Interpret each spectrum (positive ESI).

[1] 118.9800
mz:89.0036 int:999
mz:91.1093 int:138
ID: Reads as inorganic or metal-containing ion. This scan alone may not settle the call. tR 10.9 min.

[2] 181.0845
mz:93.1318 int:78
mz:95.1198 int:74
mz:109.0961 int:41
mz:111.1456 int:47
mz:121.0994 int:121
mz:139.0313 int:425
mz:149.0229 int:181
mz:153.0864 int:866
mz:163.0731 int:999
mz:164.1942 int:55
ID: Best ion formula, uncertain: C10H13O3+. This scan alone may not settle the call. tR 11.1 min.

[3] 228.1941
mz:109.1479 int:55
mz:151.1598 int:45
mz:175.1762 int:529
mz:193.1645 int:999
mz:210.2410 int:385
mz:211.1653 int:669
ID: Best ion formula, uncertain: C13H26NO2+. This scan alone may not settle the call. Much of the strong signal is not assigned to this ion. tR 11.0 min.

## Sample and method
Organism: Homo sapiens
Mass spectrometer: LTQ Orbitrap Velos (Thermo Scientific)
Material: maternal plasma
Dataset: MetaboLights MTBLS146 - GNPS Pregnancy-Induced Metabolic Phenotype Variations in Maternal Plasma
Keywords: Homo sapiens
Repository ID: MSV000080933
